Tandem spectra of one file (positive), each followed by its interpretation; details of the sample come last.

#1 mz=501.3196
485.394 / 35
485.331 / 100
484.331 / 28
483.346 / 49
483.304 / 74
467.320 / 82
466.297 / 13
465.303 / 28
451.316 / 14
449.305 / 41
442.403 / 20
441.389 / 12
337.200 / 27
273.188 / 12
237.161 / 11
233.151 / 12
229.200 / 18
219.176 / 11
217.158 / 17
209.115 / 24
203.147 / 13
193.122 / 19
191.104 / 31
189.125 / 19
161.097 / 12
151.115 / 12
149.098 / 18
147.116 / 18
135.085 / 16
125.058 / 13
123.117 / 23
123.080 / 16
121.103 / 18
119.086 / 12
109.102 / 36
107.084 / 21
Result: Best ion formula, uncertain: C30H45O6+. Possibly formed in the source. It comes off at 5.9 min.

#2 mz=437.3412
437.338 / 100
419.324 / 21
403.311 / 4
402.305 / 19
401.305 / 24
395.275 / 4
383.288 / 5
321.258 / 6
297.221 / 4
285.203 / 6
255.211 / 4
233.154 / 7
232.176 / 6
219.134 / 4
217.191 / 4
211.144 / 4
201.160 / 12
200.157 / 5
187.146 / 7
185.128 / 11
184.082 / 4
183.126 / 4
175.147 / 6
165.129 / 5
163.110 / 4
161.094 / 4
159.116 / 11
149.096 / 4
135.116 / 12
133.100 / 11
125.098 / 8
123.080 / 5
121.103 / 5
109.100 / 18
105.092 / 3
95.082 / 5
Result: Best ion formula, uncertain: C30H45O2+. A better scan would help confirm this. It comes off at 5.8 min.

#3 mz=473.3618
473.361 / 100 C30H49O4+ (precursor)
457.331 / 4 C29H45O4+
456.357 / 7
456.326 / 5
455.351 / 28 C30H47O3+
440.357 / 10
439.355 / 41
437.340 / 12 C30H45O2+
421.344 / 17
357.278 / 8 C24H37O2+
339.266 / 4 C24H35O+
285.220 / 4 C20H29O+
247.166 / 3 C16H23O2+
243.173 / 7 C17H23O+
223.168 / 10 C14H23O2+
221.153 / 26 C14H21O2+
217.195 / 4 C16H25+
215.176 / 3
205.160 / 4 C14H21O+
203.142 / 10 C14H19O+
191.177 / 4 C14H23+
189.164 / 11 C14H21+
187.148 / 5 C14H19+
179.143 / 7 C12H19O+
177.056 / 4 C10H9O3+
175.147 / 5
173.133 / 4 C13H17+
163.147 / 3
161.132 / 14
159.117 / 4
149.131 / 3
147.117 / 4
135.116 / 8
133.099 / 3
121.101 / 4
109.100 / 10 C8H13+
Result: Composition C30H49O4+; not identified further. It comes off at 6.0 min.

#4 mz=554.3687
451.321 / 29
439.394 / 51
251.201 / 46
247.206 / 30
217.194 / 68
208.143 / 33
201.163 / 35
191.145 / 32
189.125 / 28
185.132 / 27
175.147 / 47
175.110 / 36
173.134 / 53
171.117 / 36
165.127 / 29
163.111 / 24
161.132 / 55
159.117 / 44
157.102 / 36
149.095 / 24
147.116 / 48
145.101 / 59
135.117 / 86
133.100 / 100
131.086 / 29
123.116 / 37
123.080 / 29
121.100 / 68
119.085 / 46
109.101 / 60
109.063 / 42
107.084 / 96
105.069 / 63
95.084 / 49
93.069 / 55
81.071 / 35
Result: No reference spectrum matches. Tentative formulas, best first: C30H52NO8+ (95% of fragment height). By mass alone: 81.071 C6H9+. It comes off at 5.8 min.

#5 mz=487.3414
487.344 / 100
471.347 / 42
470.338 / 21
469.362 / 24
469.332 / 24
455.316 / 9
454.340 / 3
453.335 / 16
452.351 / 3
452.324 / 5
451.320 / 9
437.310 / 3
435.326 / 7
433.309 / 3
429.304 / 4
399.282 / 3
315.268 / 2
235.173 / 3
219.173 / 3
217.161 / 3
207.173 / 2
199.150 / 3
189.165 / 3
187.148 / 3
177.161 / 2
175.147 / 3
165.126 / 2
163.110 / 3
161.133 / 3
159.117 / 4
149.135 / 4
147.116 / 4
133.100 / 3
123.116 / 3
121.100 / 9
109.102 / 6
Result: Composition C30H47O5+; not identified further. It comes off at 6.1 min.

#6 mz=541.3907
505.348 / 36
347.254 / 28 C22H35O3+
256.216 / 31
231.177 / 33
229.196 / 28 C17H25+
207.176 / 64 C14H23O+
201.162 / 30 C15H21+
191.145 / 32
189.161 / 26 C14H21+
187.145 / 46
183.118 / 25 C14H15+
177.163 / 37 C13H21+
177.127 / 30 C12H17O+
175.148 / 52
173.131 / 33 C13H17+
171.112 / 27
163.149 / 32
159.116 / 28
157.098 / 38
149.131 / 33
148.122 / 34
147.117 / 33
145.100 / 55 C11H13+
135.118 / 59
134.108 / 26
133.103 / 75
126.100 / 25
123.115 / 25
121.100 / 57
119.088 / 38
109.102 / 100 C8H13+
107.085 / 100 C8H11+
105.070 / 40 C8H9+
95.086 / 40 C7H11+
93.070 / 39 C7H9+
81.070 / 36 C6H9+
Result: Best ion formula, uncertain: C34H53O5+. It comes off at 6.1 min.

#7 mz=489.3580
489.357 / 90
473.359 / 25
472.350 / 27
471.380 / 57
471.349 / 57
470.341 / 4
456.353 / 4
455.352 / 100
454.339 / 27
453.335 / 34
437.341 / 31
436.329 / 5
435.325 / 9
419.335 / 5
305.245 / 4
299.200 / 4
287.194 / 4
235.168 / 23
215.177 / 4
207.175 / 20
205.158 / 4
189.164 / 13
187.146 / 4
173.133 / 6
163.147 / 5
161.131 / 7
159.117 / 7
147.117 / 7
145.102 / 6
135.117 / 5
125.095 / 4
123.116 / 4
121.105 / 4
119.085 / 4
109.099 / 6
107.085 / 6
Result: Composition C30H49O5+; not identified further. It comes off at 5.9 min.

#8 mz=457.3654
457.367 / 96 C30H49O3+ (precursor)
440.357 / 18
439.355 / 100 C30H47O2+
438.353 / 4
422.347 / 6
421.346 / 32 C30H45O+
403.335 / 4 C30H43+
357.277 / 5 C24H37O2+
339.274 / 4
269.225 / 4 C20H29+
249.186 / 6 C16H25O2+
235.170 / 4
223.168 / 5 C14H23O2+
221.155 / 12 C14H21O2+
215.178 / 4 C16H23+
207.176 / 5 C14H23O+
205.157 / 6 C14H21O+
203.142 / 6 C14H19O+
191.178 / 4 C14H23+
189.161 / 5 C14H21+
187.146 / 5 C14H19+
179.141 / 4
175.146 / 4
173.132 / 7 C13H17+
165.128 / 5 C11H17O+
161.134 / 9
159.116 / 4
149.132 / 4
147.119 / 4
135.118 / 7
133.099 / 4
123.116 / 4
121.102 / 5
109.100 / 11 C8H13+
107.085 / 4 C8H11+
95.086 / 6 C7H11+
Result: Ion C30H49O3+, likely [M+H]+ of C30H48O3; structure open. It comes off at 6.0 min.

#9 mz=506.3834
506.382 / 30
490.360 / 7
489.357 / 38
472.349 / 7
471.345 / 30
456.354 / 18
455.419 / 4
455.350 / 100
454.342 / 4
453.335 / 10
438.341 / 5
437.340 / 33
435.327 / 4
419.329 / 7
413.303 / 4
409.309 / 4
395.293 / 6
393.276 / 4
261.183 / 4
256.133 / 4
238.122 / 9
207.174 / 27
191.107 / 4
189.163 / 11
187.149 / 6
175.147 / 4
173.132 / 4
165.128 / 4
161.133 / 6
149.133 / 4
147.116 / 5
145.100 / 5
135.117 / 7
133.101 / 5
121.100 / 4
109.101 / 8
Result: Ion C30H52NO5+, likely [M+NH4]+ of C30H48O5; structure open. It comes off at 5.9 min.

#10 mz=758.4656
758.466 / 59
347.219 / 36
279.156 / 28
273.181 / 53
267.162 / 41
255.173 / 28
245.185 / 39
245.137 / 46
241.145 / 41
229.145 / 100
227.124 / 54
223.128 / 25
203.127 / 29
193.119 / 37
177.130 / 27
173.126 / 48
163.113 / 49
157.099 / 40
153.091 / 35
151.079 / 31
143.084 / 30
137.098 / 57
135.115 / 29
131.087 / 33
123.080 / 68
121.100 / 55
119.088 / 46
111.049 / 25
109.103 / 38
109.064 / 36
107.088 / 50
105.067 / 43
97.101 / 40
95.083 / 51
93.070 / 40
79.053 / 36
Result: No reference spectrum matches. No confident formula. By mass alone: 137.098 C9H13O+, 109.103 C8H13+, 97.101 C7H13+. It comes off at 5.7 min.

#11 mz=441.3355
441.335 / 28 C29H45O3+ (precursor)
424.328 / 4
423.323 / 14 C29H43O2+
218.163 / 6
217.159 / 78 C15H21O+
207.175 / 6 C14H23O+
204.146 / 10
203.143 / 100 C14H19O+
189.162 / 6 C14H21+
109.100 / 4 C8H13+
Result: Ion C29H45O3+, likely [M+H]+ of C29H44O3; structure open. It comes off at 5.8 min.
Possible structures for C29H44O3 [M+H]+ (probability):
CC1(C)CCC2=C(C1)C1=CCC3C4(C)CCC(O)C(C)(CO)C4CCC3(C)C1(C)CC2=O (in silico), p=0.11
CC1(C)CCC2=C(C1)C1(C)CCC3C(C)(CCC4C(C)(C)C(O)C(O)CC34C)C1=CC2=O, p=0.04
other, p=0.85

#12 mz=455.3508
455.351 / 100 C30H47O3+ (precursor)
439.355 / 3
438.345 / 7
437.390 / 3
437.340 / 34 C30H45O2+
421.345 / 3
419.328 / 9 C30H43O+
397.310 / 5 C27H41O2+
395.294 / 3 C27H39O2+
379.187 / 8
355.265 / 6 C24H35O2+
265.194 / 3 C20H25+
247.171 / 3 C16H23O2+
231.175 / 3 C16H23O+
217.192 / 3 C16H25+
217.157 / 4 C15H21O+
215.179 / 3 C16H23+
207.175 / 3 C14H23O+
203.181 / 3 C15H23+
189.164 / 4 C14H21+
187.147 / 3 C14H19+
175.148 / 3
173.132 / 3 C13H17+
163.148 / 4
161.133 / 5
159.115 / 5
151.111 / 3 C10H15O+
149.130 / 3
147.116 / 7
145.101 / 3 C11H13+
135.114 / 4
133.102 / 5
123.118 / 3
121.100 / 5
109.100 / 8 C8H13+
107.086 / 3 C8H11+
Result: Ion C30H47O3+, likely [M+H]+ of C30H46O3; structure open. It comes off at 6.0 min.

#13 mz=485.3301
485.328 / 100 C30H45O5+ (precursor)
469.330 / 22
469.292 / 14 C29H41O5+
468.326 / 18
467.317 / 58 C30H43O4+
451.316 / 20
449.342 / 14
449.301 / 12 C30H41O3+
439.323 / 7 C29H43O3+
433.315 / 8
407.335 / 10
407.305 / 5
390.330 / 7
219.139 / 5 C14H19O2+
215.177 / 7 C16H23+
209.117 / 18 C12H17O3+
207.173 / 11 C14H23O+
202.163 / 8
201.163 / 52 C15H21+
193.121 / 5 C12H17O2+
188.160 / 5
187.145 / 17
173.135 / 12
167.104 / 7
163.149 / 8
161.128 / 6
149.093 / 5
147.115 / 7
139.110 / 6 C9H15O+
133.096 / 5
125.095 / 6 C8H13O+
123.114 / 6
121.100 / 11
109.100 / 12 C8H13+
107.090 / 5
95.085 / 5 C7H11+
Result: Best ion formula, uncertain: C30H45O5+. It comes off at 5.9 min.

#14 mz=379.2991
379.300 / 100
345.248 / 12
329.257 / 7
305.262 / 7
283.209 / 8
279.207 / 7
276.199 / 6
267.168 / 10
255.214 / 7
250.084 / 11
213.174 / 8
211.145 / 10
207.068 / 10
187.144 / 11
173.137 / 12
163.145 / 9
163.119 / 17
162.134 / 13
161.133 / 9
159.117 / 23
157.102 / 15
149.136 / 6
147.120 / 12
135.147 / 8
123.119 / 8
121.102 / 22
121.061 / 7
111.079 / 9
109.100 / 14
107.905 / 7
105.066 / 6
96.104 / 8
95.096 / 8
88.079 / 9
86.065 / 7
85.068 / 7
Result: Best ion formula, uncertain: C27H39O+. This ion alone may not settle the call. It comes off at 5.7 min.

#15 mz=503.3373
503.337 / 100 C30H47O6+ (precursor)
487.339 / 32
486.403 / 9
486.335 / 30
485.327 / 76 C30H45O5+
471.342 / 10
470.335 / 16
469.327 / 91
468.317 / 18
467.314 / 35 C30H43O4+
453.327 / 24
452.322 / 11
451.321 / 50
449.305 / 9 C30H41O3+
443.403 / 9
442.404 / 10
435.329 / 10
433.316 / 12
315.235 / 9 C21H31O2+
303.195 / 16 C19H27O3+
295.171 / 13
275.199 / 10 C18H27O2+
193.121 / 24 C12H17O2+
175.114 / 11
157.102 / 9 C12H13+
149.132 / 13
149.095 / 10 C10H13O+
147.117 / 18
145.101 / 12 C11H13+
135.119 / 10
133.101 / 17
123.113 / 10
121.103 / 11
109.101 / 36 C8H13+
107.086 / 9 C8H11+
95.085 / 8 C7H11+
Result: Composition C30H47O6+; not identified further. It comes off at 5.9 min.

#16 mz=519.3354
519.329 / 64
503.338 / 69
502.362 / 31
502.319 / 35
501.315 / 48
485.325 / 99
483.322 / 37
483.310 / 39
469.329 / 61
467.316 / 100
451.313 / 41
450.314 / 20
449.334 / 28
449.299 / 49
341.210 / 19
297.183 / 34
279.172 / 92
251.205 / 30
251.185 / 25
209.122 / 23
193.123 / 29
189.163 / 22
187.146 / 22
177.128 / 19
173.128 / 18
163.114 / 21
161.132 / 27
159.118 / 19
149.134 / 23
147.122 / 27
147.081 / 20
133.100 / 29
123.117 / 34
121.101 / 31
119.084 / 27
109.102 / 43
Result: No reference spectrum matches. No confident formula. Neutral losses: 2 H2O to 483.310. By mass alone: 109.102 C8H13+. It comes off at 5.9 min.

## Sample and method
Source given for the study: eudicotyledons
Instrument: Maxis II q-TOF
Preparation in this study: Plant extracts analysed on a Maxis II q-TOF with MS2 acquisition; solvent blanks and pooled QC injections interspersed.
Project: Various plant parts
Accession: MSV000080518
